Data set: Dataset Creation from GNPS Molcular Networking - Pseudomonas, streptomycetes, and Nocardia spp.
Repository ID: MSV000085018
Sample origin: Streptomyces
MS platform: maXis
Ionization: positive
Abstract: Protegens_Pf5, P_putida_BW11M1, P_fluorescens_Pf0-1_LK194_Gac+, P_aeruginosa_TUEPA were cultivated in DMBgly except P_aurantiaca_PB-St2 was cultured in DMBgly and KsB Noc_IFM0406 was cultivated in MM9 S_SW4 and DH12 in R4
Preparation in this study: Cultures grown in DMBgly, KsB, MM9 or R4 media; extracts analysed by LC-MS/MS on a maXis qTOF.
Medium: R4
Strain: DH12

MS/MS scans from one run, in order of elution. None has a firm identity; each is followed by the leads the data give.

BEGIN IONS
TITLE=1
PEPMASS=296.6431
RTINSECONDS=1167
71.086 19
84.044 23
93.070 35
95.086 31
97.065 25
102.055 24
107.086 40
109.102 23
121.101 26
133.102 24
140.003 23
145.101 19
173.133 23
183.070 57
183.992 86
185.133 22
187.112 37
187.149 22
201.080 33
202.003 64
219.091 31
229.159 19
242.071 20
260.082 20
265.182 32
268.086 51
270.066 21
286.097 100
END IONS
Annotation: Fragments with one fitting formula: 95.086 C7H11+, 93.070 C7H9+, 84.044 C4H6NO+, 71.086 C5H11+. Often a marker: 84.044 (glutamate or glutamine fragment); isomers are possible.

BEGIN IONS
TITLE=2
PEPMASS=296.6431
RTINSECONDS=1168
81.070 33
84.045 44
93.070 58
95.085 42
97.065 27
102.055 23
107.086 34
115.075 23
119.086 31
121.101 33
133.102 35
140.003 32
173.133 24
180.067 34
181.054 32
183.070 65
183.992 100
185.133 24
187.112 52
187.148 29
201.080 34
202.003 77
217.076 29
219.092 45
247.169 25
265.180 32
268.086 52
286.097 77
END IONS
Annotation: Fragments with one fitting formula: 95.085 C7H11+, 93.070 C7H9+, 84.045 C4H6NO+, 81.070 C6H9+. Often a marker: 84.045 (glutamate or glutamine fragment); isomers are possible.

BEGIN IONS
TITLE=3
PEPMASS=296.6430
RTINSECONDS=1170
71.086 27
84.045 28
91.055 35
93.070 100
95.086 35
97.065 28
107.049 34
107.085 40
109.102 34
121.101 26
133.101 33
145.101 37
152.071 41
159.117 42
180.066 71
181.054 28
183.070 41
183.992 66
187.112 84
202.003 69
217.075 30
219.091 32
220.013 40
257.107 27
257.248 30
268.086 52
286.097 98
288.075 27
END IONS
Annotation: Fragments with one fitting formula: 95.086 C7H11+, 93.070 C7H9+, 91.055 C7H7+, 84.045 C4H6NO+, 71.086 C5H11+. Often a marker: 91.055 (benzyl or tropylium), 84.045 (glutamate or glutamine fragment); isomers are possible.

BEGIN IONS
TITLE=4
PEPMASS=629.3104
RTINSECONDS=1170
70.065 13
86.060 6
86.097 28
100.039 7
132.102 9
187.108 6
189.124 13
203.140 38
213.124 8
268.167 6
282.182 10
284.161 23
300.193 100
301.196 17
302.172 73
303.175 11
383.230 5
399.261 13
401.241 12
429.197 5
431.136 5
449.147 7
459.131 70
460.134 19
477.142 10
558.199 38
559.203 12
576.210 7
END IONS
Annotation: Fragments with one fitting formula: 132.102 C6H14NO2+, 100.039 C4H6NO2+, 86.097 C5H12N+, 86.060 C4H8NO+, 70.065 C4H8N+. Often a marker: 86.097 (leucine or isoleucine immonium); isomers are possible.

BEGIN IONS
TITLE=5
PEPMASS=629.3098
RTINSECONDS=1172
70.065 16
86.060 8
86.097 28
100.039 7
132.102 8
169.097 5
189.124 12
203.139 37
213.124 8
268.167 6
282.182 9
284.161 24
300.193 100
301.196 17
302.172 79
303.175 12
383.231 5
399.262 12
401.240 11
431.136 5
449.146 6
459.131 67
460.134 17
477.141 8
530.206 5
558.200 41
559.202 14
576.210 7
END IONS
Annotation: Fragments with one fitting formula: 132.102 C6H14NO2+, 100.039 C4H6NO2+, 86.097 C5H12N+, 86.060 C4H8NO+, 70.065 C4H8N+. Often a marker: 86.097 (leucine or isoleucine immonium), 70.065 (proline immonium); isomers are possible.

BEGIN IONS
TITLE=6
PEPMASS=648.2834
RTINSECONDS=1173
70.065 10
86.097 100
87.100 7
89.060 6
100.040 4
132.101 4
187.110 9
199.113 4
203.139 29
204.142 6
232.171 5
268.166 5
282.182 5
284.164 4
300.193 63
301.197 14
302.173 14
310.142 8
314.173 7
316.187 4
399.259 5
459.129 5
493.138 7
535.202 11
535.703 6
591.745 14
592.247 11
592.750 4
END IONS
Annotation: Fragments with one fitting formula: 89.060 C4H9O2+, 86.097 C5H12N+, 70.065 C4H8N+. Often a marker: 86.097 (leucine or isoleucine immonium); isomers are possible.

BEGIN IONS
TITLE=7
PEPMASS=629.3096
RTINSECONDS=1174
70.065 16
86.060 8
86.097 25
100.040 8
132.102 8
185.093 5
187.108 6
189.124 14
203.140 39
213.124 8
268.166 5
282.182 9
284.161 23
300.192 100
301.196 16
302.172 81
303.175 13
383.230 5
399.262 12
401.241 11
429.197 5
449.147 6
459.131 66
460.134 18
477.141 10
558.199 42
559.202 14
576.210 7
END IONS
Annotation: Fragments with one fitting formula: 132.102 C6H14NO2+, 100.040 C4H6NO2+, 86.097 C5H12N+, 86.060 C4H8NO+, 70.065 C4H8N+. Often a marker: 86.097 (leucine or isoleucine immonium), 70.065 (proline immonium); isomers are possible.

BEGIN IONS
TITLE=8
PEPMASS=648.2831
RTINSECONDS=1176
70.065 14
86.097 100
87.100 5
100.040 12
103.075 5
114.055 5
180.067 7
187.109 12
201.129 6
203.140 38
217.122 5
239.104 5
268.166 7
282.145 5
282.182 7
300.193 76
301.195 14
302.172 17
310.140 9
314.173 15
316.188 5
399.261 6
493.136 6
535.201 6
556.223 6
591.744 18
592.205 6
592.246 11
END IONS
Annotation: Fragments with one fitting formula: 114.055 C5H8NO2+, 103.075 C5H11O2+, 100.040 C4H6NO2+, 86.097 C5H12N+, 70.065 C4H8N+. Often a marker: 86.097 (leucine or isoleucine immonium); isomers are possible.

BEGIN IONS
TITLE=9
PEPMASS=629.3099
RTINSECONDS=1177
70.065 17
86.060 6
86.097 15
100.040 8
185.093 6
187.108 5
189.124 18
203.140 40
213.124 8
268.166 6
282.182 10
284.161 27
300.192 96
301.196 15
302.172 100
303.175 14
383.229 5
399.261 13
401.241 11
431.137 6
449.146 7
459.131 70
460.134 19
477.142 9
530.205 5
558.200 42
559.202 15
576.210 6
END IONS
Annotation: Tentative formulas, best first: C30H49N2O10S+ (79% of fragment height). Fragments with one fitting formula: 100.040 C4H6NO2+, 86.097 C5H12N+, 86.060 C4H8NO+, 70.065 C4H8N+. Often a marker: 70.065 (proline immonium); isomers are possible.

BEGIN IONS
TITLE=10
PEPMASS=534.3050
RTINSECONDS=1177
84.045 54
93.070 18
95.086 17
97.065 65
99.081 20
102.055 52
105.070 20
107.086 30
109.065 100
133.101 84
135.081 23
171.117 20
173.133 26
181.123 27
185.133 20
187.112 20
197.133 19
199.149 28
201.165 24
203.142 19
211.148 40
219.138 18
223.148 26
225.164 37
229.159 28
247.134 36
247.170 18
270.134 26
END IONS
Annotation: Ion formula probably C29H44NO8+. Confidence 0.65.
Annotated peaks: 270.134 = C13H20NO5+; 247.170 = C16H23O2+; 247.134 = C15H19O3+; 229.159 = C16H21O+; 225.164 = C17H21+; 223.148 = C17H19+; 219.138 = C14H19O2+; 211.148 = C16H19+; 201.165 = C15H21+; 199.149 = C15H19+; 197.133 = C15H17+; 187.112 = C13H15O+; 185.133 = C14H17+; 181.123 = C11H17O2+; 173.133 = C13H17+; 171.117 = C13H15+; 135.081 = C9H11O+; 133.101 = C10H13+; 109.065 = C7H9O+; 107.086 = C8H11+; 105.070 = C8H9+; 102.055 = C4H8NO2+; 99.081 = C6H11O+; 97.065 = C6H9O+; 95.086 = C7H11+; 93.070 = C7H9+; 84.045 = C4H6NO+

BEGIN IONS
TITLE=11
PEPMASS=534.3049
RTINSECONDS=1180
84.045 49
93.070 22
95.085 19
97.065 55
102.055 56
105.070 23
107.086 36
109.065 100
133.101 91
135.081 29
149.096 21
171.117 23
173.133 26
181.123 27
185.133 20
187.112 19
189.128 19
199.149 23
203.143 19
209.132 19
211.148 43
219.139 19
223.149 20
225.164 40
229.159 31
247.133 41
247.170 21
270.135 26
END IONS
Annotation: Ion formula probably C29H44NO8+. Confidence 0.65.
Annotated peaks: 247.170 = C16H23O2+; 247.133 = C15H19O3+; 229.159 = C16H21O+; 225.164 = C17H21+; 223.149 = C17H19+; 219.139 = C14H19O2+; 211.148 = C16H19+; 203.143 = C14H19O+; 199.149 = C15H19+; 189.128 = C13H17O+; 187.112 = C13H15O+; 185.133 = C14H17+; 181.123 = C11H17O2+; 173.133 = C13H17+; 171.117 = C13H15+; 149.096 = C10H13O+; 135.081 = C9H11O+; 133.101 = C10H13+; 109.065 = C7H9O+; 107.086 = C8H11+; 105.070 = C8H9+; 102.055 = C4H8NO2+; 97.065 = C6H9O+; 95.085 = C7H11+; 93.070 = C7H9+; 84.045 = C4H6NO+

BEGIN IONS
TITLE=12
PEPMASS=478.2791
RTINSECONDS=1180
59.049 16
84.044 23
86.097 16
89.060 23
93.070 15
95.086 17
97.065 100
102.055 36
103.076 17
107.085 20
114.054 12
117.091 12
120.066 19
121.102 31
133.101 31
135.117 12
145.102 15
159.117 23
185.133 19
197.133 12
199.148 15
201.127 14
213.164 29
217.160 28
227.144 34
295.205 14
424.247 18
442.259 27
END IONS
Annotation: Ion C26H40NO7+, likely [M+H]+ of C26H39NO7; structure open. Confidence 0.78.
Annotated peaks: 442.259 = C26H36NO5+; 424.247 = C23H36O7+•; 295.205 = C21H27O+; 227.144 = C16H19O+; 217.160 = C15H21O+; 213.164 = C16H21+; 201.127 = C14H17O+; 199.148 = C15H19+; 197.133 = C15H17+; 185.133 = C14H17+; 159.117 = C12H15+; 145.102 = C11H13+; 135.117 = C10H15+; 133.101 = C10H13+; 121.102 = C9H13+; 120.066 = C4H10NO3+; 117.091 = C6H13O2+; 114.054 = C5H8NO2+; 107.085 = C8H11+; 103.076 = C5H11O2+; 102.055 = C4H8NO2+; 97.065 = C6H9O+; 95.086 = C7H11+; 93.070 = C7H9+; 86.097 = C5H12N+; 84.044 = C4H6NO+; 59.049 = C3H7O+

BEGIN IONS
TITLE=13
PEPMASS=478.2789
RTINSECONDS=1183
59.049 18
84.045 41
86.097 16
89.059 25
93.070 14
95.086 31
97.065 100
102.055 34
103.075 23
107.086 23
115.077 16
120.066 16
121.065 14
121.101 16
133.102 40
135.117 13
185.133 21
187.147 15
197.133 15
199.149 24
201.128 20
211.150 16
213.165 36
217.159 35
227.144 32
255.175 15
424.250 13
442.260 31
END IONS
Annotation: Ion C26H40NO7+, likely [M+H]+ of C26H39NO7; structure open. Confidence 0.79.
Annotated peaks: 442.260 = C26H36NO5+; 424.250 = C26H34NO4+; 255.175 = C18H23O+; 227.144 = C16H19O+; 217.159 = C15H21O+; 213.165 = C16H21+; 201.128 = C14H17O+; 199.149 = C15H19+; 197.133 = C15H17+; 185.133 = C14H17+; 135.117 = C10H15+; 133.102 = C10H13+; 121.101 = C9H13+; 121.065 = C8H9O+; 120.066 = C4H10NO3+; 107.086 = C8H11+; 103.075 = C5H11O2+; 102.055 = C4H8NO2+; 97.065 = C6H9O+; 95.086 = C7H11+; 93.070 = C7H9+; 86.097 = C5H12N+; 84.045 = C4H6NO+; 59.049 = C3H7O+

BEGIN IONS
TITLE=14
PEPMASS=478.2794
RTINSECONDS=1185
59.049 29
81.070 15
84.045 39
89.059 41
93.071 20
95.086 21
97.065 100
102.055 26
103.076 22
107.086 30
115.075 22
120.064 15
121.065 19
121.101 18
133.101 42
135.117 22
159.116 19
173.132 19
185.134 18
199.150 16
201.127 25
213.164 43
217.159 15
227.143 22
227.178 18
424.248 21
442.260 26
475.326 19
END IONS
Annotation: Ion C26H40NO7+, likely [M+H]+ of C26H39NO7; structure open. Confidence 0.78.
Annotated peaks: 442.260 = C26H36NO5+; 424.248 = C26H34NO4+; 227.143 = C16H19O+; 217.159 = C15H21O+; 213.164 = C16H21+; 159.116 = C12H15+; 135.117 = C10H15+; 133.101 = C10H13+; 121.101 = C9H13+; 121.065 = C8H9O+; 115.075 = C6H11O2+; 107.086 = C8H11+; 103.076 = C5H11O2+; 102.055 = C4H8NO2+; 97.065 = C6H9O+; 95.086 = C7H11+; 93.071 = C7H9+; 84.045 = C4H6NO+; 81.070 = C6H9+; 59.049 = C3H7O+

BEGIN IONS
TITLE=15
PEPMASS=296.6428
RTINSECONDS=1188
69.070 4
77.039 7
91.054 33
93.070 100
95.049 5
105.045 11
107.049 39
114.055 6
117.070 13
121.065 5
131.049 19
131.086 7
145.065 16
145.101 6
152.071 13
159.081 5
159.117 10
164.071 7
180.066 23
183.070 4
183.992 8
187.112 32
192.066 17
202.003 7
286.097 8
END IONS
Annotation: Fragments with one fitting formula: 93.070 C7H9+, 91.054 C7H7+, 77.039 C6H5+. Often a marker: 91.054 (benzyl or tropylium); isomers are possible.

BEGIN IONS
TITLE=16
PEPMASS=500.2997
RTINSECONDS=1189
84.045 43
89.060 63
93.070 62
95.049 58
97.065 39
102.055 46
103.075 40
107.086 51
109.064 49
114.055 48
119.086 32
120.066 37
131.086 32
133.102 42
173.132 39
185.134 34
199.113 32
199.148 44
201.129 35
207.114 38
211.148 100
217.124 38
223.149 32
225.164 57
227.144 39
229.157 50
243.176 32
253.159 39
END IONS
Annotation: Ion formula probably C29H42NO6+. Confidence 0.76.
Annotated peaks: 253.159 = C18H21O+; 227.144 = C16H19O+; 225.164 = C17H21+; 223.149 = C17H19+; 211.148 = C16H19+; 199.148 = C15H19+; 185.134 = C14H17+; 173.132 = C13H17+; 133.102 = C10H13+; 131.086 = C10H11+; 120.066 = C4H10NO3+; 119.086 = C9H11+; 114.055 = C5H8NO2+; 109.064 = C7H9O+; 107.086 = C8H11+; 103.075 = C5H11O2+; 102.055 = C4H8NO2+; 97.065 = C6H9O+; 95.049 = C6H7O+; 93.070 = C7H9+; 84.045 = C4H6NO+

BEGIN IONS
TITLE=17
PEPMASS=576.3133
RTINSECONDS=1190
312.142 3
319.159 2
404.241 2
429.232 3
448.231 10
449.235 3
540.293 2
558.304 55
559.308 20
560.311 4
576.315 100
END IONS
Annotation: Ion C29H47NNaO9+, likely [M+Na]+ of C29H47NO9; structure open. Confidence 0.86.
Annotated peaks: 576.315 = C29H47NNaO9+ (precursor); 558.304 = C29H45NNaO8+; 448.231 = C22H35NNaO7+; 404.241 = C21H35NNaO5+; 312.142 = C13H23NNaO6+

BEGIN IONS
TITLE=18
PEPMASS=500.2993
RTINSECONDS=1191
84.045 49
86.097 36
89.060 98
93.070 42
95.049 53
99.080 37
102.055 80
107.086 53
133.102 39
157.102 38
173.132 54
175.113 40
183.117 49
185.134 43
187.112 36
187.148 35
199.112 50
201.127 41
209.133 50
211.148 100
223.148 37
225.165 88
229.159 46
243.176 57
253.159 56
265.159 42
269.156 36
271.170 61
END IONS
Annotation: Ion formula probably C29H42NO6+. Confidence 0.76.
Annotated peaks: 271.170 = C18H23O2+; 265.159 = C19H21O+; 253.159 = C18H21O+; 243.176 = C17H23O+; 229.159 = C16H21O+; 225.165 = C17H21+; 223.148 = C17H19+; 211.148 = C16H19+; 209.133 = C16H17+; 201.127 = C14H17O+; 199.112 = C14H15O+; 187.148 = C14H19+; 187.112 = C13H15O+; 185.134 = C14H17+; 183.117 = C14H15+; 175.113 = C12H15O+; 173.132 = C13H17+; 157.102 = C12H13+; 133.102 = C10H13+; 107.086 = C8H11+; 102.055 = C4H8NO2+; 99.080 = C6H11O+; 95.049 = C6H7O+; 93.070 = C7H9+; 86.097 = C5H12N+; 84.045 = C4H6NO+

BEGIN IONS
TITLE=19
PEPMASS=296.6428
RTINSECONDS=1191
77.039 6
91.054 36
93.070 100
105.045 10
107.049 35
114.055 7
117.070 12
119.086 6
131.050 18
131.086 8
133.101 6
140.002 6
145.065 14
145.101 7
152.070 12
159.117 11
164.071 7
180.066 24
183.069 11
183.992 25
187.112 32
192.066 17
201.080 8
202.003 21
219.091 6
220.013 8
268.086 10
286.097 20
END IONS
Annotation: Fragments with one fitting formula: 93.070 C7H9+, 91.054 C7H7+, 77.039 C6H5+. Often a marker: 91.054 (benzyl or tropylium); isomers are possible.
